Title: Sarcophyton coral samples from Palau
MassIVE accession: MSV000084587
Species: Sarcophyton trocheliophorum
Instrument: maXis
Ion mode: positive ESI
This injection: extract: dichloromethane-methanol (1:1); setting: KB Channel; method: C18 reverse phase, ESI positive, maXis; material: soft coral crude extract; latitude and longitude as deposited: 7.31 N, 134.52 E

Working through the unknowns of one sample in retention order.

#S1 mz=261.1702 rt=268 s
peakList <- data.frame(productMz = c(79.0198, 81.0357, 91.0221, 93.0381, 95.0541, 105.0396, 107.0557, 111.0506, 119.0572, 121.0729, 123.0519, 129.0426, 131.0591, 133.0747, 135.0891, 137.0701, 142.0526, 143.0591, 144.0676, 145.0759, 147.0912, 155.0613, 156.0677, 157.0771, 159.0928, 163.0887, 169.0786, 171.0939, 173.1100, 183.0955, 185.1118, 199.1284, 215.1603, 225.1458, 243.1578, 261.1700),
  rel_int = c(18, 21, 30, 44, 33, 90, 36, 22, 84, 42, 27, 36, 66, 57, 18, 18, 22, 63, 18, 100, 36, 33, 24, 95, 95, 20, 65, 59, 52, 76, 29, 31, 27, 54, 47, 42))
No formula scored well. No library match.

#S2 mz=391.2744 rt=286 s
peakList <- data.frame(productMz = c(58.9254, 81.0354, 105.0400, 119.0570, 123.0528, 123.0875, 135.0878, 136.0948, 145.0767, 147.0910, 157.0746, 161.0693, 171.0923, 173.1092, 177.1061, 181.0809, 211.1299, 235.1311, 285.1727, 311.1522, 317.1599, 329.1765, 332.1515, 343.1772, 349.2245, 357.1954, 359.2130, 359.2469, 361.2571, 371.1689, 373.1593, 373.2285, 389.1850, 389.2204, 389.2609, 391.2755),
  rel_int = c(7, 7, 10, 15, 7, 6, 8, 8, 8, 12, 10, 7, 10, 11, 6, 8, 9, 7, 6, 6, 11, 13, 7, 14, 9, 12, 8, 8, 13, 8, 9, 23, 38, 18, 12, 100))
Neutral losses: CH4O to 359.2469. Fragments with one fitting formula: 171.0923 C11H11N2+. No formula scored well. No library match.

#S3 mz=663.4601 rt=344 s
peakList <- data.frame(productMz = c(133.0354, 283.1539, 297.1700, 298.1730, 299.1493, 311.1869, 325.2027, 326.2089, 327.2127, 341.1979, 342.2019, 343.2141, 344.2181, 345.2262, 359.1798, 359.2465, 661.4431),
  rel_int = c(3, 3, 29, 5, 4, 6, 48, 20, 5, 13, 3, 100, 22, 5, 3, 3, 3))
Ranked ion formulas (unconfirmed): C37H63N2O8+ (score 0.10, explains 89%). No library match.

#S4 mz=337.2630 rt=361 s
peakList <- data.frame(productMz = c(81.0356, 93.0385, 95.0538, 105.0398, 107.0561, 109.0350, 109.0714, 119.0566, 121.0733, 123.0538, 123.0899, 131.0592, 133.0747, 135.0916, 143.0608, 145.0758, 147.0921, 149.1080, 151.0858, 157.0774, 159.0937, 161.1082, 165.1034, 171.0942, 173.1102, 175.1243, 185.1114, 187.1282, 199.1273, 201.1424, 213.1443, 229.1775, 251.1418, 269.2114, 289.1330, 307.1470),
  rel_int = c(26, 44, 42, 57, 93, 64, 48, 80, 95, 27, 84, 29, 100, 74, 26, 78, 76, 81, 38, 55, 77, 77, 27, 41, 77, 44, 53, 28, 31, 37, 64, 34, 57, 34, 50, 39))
Fragments with one fitting formula: 143.0608 C9H7N2+, 135.0916 C8H11N2+. No formula scored well. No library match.

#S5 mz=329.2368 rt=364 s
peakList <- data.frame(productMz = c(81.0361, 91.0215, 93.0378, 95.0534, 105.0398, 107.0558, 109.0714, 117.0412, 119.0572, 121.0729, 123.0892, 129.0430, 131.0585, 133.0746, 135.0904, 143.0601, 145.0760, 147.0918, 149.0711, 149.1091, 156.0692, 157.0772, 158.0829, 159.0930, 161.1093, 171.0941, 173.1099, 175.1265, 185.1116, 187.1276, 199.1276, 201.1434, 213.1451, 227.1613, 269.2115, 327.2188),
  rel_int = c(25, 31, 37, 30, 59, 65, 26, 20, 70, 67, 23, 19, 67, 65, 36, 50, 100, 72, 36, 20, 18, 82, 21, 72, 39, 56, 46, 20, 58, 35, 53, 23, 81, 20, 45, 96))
No formula scored well. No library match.

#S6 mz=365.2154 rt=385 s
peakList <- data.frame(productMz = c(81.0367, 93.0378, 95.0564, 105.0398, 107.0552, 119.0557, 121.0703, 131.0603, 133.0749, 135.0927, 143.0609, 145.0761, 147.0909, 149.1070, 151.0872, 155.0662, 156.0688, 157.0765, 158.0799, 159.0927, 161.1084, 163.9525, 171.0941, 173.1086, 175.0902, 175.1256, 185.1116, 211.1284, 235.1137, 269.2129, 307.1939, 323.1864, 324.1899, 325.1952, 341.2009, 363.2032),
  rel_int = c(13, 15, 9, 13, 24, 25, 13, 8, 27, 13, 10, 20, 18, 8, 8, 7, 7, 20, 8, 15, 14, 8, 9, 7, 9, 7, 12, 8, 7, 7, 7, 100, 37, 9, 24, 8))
Fragments with one fitting formula: 157.0765 C10H9N2+, 149.1070 C9H13N2+, 143.0609 C9H7N2+, 131.0603 C8H7N2+. No formula scored well. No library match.

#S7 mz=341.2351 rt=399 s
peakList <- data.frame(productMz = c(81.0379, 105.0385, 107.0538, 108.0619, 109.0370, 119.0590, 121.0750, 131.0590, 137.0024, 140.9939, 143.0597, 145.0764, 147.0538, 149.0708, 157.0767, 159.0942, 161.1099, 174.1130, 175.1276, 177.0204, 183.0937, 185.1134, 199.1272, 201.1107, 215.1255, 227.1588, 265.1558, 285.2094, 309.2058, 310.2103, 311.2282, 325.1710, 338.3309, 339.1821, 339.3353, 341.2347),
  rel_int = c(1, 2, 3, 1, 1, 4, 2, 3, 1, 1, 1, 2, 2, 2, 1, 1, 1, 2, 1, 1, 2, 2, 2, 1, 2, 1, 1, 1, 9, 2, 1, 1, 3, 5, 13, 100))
No formula scored well. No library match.
